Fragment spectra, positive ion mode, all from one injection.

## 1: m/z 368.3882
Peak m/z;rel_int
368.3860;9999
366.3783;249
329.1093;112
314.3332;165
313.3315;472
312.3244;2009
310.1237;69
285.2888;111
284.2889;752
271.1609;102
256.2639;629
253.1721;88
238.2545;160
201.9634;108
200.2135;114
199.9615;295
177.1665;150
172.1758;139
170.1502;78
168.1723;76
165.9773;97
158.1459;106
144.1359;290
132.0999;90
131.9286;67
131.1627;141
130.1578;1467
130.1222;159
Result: Likely formula C24H49NO ([M+H]+, ion C24H50NO+). tR 557 s.

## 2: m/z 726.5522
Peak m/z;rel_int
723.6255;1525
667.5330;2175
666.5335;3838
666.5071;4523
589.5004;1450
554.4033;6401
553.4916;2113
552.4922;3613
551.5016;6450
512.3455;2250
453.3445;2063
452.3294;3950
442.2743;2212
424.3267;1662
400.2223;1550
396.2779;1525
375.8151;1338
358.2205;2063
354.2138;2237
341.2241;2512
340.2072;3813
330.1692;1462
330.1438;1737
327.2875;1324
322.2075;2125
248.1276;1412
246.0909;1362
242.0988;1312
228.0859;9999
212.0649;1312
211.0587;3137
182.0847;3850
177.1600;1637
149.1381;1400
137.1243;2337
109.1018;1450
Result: Neutral losses: C2H4O2 to 666.5335. Small ions: 109.1018 C8H13+. No formula scored well. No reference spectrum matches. tR 558 s.

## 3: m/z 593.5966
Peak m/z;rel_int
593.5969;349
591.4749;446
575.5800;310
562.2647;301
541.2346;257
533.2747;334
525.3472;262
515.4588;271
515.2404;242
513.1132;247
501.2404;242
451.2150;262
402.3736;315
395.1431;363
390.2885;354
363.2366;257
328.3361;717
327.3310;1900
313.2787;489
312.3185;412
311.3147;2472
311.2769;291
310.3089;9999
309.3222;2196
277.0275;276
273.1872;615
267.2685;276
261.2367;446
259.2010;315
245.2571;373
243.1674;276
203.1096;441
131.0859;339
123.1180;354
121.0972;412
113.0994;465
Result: Tentative formulas, best first: C38H77N2O2+ 0.34. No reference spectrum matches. tR 568 s.

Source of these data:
Sample origin: Trachymyrmex septentrionalis fungus garden (with Leucoagaricus fungus)
Mass spectrometer: maXis
Extract: dichloromethane-methanol 2:1
Setting: North Carolina (colony collection site)
Method: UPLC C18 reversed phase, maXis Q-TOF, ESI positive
Material: fungus garden
Latitude and longitude as deposited: 34.92 N, 79.35 W
Health: healthy
Data set: Fungus-growing T. septentrionalis Gardens Extracts LC-MS/MS
